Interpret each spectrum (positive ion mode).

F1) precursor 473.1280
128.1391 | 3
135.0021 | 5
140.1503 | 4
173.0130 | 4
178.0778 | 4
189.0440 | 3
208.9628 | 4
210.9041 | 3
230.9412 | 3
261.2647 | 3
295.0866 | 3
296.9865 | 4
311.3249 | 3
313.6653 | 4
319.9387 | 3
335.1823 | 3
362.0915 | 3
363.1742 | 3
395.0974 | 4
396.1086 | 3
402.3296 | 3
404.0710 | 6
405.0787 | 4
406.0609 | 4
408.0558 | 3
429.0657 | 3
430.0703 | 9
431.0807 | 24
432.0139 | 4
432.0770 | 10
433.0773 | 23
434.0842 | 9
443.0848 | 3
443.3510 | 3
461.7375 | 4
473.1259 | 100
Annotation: Tentatively Clofazimine, CC(C)N=c1cc2n(-c3ccc(Cl)cc3)c3ccccc3nc-2cc1Nc1ccc(Cl)cc1 (C27H22Cl2N4, [M+H]+). Elutes at 364 s.

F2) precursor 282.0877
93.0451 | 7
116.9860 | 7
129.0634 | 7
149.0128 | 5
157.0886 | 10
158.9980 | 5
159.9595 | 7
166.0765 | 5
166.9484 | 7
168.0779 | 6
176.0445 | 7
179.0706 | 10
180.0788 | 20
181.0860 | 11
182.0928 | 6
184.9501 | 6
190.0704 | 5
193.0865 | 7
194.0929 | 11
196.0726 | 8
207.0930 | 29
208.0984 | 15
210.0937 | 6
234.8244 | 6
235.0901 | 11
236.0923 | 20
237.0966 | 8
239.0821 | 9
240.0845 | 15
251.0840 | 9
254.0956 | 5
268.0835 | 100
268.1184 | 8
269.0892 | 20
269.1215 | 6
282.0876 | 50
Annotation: Likely Nitrazepam, O=C1CN=C(c2ccccc2)c2cc([N+](=O)[O-])ccc2N1 (C15H11N3O3, [M+H]+). Elutes at 269 s.

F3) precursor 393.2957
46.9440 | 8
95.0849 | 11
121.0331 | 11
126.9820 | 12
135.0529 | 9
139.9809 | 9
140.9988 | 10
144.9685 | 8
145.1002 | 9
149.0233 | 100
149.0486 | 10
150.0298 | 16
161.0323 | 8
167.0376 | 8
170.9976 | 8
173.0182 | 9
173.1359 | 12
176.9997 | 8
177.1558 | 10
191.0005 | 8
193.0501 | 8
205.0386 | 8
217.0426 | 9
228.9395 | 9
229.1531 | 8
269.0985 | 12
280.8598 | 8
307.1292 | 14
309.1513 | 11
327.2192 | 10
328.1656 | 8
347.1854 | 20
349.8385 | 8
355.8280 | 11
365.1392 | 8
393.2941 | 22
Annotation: Fragments with one fitting formula: 145.1002 C11H13+, 95.0849 C7H11+. Elutes at 2 s.

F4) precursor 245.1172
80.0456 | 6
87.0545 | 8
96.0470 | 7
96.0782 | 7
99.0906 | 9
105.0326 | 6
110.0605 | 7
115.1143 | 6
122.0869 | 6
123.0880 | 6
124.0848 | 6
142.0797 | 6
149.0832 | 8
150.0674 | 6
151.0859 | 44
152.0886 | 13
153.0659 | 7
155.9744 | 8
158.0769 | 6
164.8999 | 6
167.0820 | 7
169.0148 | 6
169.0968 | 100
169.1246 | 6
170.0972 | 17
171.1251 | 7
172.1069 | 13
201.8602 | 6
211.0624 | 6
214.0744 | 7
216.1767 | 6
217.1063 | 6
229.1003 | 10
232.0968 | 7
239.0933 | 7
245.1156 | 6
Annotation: Fragments with one fitting formula: 110.0605 C6H8NO+, 99.0906 C5H11N2+, 87.0545 C3H7N2O+. Elutes at 235 s.

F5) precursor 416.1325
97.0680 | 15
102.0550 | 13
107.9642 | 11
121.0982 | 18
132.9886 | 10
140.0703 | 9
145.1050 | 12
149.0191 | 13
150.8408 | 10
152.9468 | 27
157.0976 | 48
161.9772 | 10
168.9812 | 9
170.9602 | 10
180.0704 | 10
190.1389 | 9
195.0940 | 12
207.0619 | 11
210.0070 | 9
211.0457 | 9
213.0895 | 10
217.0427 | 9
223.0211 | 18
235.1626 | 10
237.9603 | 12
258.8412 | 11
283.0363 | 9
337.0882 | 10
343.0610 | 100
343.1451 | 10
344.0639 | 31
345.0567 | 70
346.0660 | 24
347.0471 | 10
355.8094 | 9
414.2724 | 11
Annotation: Fragments with one fitting formula: 102.0550 C4H8NO2+. Elutes at 253 s.

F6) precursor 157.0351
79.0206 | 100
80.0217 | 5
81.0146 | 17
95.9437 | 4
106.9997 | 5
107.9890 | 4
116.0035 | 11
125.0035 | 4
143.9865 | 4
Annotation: Composition C4H13O2S2+; not identified further. A better scan would help confirm this. (p = 0.97). Elutes at 19 s.
Annotated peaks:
- 79.0206 C2H7OS+

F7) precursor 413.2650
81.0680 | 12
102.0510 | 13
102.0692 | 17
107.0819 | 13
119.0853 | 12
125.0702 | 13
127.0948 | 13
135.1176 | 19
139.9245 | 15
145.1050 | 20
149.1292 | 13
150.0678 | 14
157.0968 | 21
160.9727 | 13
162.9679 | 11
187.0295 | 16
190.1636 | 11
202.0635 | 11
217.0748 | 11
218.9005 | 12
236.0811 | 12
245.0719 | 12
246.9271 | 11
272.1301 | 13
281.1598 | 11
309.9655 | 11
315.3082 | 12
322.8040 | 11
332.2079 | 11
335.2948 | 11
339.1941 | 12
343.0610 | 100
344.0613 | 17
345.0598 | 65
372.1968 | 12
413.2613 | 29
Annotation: Ion formula probably C24H38NaO4+. This spectrum alone may not be enough to confirm it. Some main peaks are unassigned, so the spectrum may be mixed. Elutes at 254 s.

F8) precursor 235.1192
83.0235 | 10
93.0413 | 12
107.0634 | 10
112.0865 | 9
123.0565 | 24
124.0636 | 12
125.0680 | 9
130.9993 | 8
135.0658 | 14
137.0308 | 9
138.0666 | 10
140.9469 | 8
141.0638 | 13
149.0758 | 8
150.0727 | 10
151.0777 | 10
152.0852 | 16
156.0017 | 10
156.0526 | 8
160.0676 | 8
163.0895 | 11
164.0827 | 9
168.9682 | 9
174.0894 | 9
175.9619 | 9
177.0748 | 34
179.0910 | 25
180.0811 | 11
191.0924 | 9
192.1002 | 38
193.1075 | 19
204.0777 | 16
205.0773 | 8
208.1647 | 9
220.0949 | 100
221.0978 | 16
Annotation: Likely epirizole, COc1cc(C)nc(-n2nc(C)cc2OC)n1 (C11H14N4O2, [M+H]+). A better scan would help confirm this. (p = 0.77). Elutes at 222 s.
Annotated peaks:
- 83.0235 C3H3N2O+
- 112.0865 C5H10N3+
- 124.0636 C6H8N2O+•
- 135.0658 C6H7N4+
- 138.0666 C6H8N3O+
- 191.0924 C9H11N4O+
- 192.1002 C9H12N4O+•
- 193.1075 C9H13N4O+
- 204.0777 C10H10N3O2+
- 220.0949 C10H12N4O2+•
Ranked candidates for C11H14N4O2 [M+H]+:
- epirizole, COc1cc(C)nc(-n2nc(C)cc2OC)n1 (77%)
- COc1cc(C)nc(-n2nc(OC)cc2C)n1 (4%)
- none of these (19%)

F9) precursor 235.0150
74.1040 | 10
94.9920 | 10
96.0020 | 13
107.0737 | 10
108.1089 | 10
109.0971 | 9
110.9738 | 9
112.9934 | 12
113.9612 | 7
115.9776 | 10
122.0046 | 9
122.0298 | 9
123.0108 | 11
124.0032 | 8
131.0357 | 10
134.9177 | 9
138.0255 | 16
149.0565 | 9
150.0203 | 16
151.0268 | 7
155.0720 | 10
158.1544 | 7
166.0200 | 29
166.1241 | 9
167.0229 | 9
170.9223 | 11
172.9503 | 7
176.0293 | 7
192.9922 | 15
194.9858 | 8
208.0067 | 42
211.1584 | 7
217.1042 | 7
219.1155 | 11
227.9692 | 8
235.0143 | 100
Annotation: Composition C8H6F3N2OS+; not identified further. Elutes at 267 s.

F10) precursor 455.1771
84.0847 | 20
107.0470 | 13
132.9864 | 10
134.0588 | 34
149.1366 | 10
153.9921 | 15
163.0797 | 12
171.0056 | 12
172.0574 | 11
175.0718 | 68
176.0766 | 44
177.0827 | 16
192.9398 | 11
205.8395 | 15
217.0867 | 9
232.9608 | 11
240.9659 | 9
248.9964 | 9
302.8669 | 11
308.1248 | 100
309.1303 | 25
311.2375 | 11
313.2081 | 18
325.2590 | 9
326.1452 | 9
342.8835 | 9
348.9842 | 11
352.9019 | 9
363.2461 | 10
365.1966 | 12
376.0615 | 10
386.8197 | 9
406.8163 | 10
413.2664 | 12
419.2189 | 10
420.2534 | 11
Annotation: Tentatively Methotrexate, CN(Cc1cnc2nc(=N)[nH]c(N)c2n1)c1ccc(C(=O)NC(CCC(=O)O)C(=O)O)cc1 (C20H22N8O5, [M+H]+). (p = 0.56). Elutes at 169 s.
Annotated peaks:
- 107.0470 C5H5N3+•
- 217.0867 C13H13O3+
- 365.1966 C19H23N7O+•
Ranked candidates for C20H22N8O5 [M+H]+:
- Methotrexate, CN(Cc1cnc2nc(=N)[nH]c(N)c2n1)c1ccc(C(=O)NC(CCC(=O)O)C(=O)O)cc1 (56%)
- CN(Cc1cnc2c(N)nc(N)nc2n1)c1ccc(C(=O)NC(CCC(=O)O)C(=O)O)cc1 (9%)
- none of these (35%)

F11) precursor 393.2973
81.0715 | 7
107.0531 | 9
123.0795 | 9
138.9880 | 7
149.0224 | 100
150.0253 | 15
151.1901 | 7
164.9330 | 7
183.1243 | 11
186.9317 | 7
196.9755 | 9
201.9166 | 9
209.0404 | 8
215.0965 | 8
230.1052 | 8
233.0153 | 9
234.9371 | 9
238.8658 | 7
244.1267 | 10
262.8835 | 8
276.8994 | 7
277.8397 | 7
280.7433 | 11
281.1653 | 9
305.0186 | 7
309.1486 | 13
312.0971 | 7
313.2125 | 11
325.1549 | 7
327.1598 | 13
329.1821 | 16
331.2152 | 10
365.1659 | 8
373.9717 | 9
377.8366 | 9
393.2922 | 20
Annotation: Ion formula probably C22H42NaO4+. This spectrum alone may not be enough to confirm it. Elutes at 323 s.

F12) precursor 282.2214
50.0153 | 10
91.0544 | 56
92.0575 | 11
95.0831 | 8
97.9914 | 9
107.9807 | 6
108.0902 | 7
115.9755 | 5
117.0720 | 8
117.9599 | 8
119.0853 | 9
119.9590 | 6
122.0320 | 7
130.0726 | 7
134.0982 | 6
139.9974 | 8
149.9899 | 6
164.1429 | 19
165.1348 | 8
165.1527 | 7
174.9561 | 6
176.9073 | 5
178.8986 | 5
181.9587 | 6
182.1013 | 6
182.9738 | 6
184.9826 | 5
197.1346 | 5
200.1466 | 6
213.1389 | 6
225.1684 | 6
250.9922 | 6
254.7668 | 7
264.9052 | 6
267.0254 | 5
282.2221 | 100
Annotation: Tentatively Alverine, CCN(CCCc1ccccc1)CCCc1ccccc1 (C20H27N, [M+H]+). Elutes at 289 s.

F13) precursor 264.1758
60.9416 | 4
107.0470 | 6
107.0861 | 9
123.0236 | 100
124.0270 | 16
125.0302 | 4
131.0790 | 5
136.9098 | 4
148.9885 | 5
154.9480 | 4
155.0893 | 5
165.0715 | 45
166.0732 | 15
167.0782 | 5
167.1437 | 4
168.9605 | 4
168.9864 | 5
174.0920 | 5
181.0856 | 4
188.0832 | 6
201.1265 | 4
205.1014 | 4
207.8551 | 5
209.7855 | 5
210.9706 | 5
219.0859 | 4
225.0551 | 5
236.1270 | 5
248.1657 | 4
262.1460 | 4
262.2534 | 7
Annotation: Ion formula probably C16H23FNO+. Class: Organooxygen compounds. (p = 0.88). Elutes at 217 s.
Annotated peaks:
- 165.0715 C10H10FO+
- 167.1437 C11H19O+
- 174.0920 C11H12NO+
- 201.1265 C14H17O+
- 205.1014 C13H14FO+

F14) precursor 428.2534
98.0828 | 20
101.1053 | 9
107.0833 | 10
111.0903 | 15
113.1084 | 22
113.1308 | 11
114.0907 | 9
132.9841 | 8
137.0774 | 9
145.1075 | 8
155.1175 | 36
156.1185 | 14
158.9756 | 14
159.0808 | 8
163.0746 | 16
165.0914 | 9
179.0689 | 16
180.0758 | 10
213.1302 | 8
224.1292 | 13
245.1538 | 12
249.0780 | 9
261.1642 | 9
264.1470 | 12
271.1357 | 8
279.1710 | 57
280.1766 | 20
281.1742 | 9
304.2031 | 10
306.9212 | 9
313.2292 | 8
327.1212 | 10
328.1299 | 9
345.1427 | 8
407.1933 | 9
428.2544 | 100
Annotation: Likely Ranolazine, COc1ccccc1OCC(O)CN1CCN(CC(=O)Nc2c(C)cccc2C)CC1 (C24H33N3O4, [M+H]+). Class: Phenol ethers. (p = 0.80). Elutes at 240 s.
Annotated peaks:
- 114.0907 C6H12NO+
- 155.1175 C8H15N2O+
- 159.0808 C11H11O+
- 163.0746 C10H11O2+
- 165.0914 C10H13O2+
- 180.0758 C8H10N3O2+
- 224.1292 C12H18NO3+
- 245.1538 C16H21O2+
- 261.1642 C20H21+
- 264.1470 C14H20N2O3+•
- 279.1710 C15H23N2O3+
- 328.1299 C17H18N3O4+
- 428.2544 C24H34N3O4+ precursor
Ranked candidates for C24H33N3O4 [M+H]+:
- Ranolazine, COc1ccccc1OCC(O)CN1CCN(CC(=O)Nc2c(C)cccc2C)CC1 (80%)
- COc1ccc(OCC(O)CN2CCN(CC(=O)Nc3c(C)cccc3C)CC2)cc1 (8%)
- COc1cccc(OCC(O)CN2CCN(CC(=O)Nc3c(C)cccc3C)CC2)c1 (5%)
- none of these (7%)

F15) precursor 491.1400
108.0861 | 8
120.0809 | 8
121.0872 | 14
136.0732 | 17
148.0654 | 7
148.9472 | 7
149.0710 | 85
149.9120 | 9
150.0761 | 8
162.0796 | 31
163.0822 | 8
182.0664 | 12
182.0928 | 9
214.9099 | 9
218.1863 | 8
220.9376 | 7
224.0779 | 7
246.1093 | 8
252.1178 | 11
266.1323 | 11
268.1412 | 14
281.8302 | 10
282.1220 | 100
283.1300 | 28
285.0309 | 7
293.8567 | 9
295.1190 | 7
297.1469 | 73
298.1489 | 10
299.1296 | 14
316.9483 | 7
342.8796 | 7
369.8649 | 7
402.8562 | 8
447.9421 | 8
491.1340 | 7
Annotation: Ion formula probably C22H27N4O5S2+. A better scan would help confirm this. (p = 0.71). Elutes at 214 s.
Annotated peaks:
- 120.0809 C8H10N+
- 148.9472 C2HN2O2S2+
- 149.0710 C8H9N2O+
- 182.0664 C6H16NOS2+
- 182.0928 C8H12N3O2+
- 224.0779 C8H18NO2S2+
- 252.1178 C14H20O2S+•
- 266.1323 C13H20N3OS+
- 282.1220 C16H16N3O2+
Ranked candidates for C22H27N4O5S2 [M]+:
- COc1ccc2nc(-[n+]3cc(C)c(OC)c(C)c3CSSCC(NC(C)=O)C(=O)O)[nH]c2c1 (24%)
- none of these (76%)

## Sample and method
Instrument: maXis
Sample: dose: 10nM; run type: standard; method: maXis, positive mode; material: 137 standards mixture
Project: 137 Standards maXis No Background Positive
MassIVE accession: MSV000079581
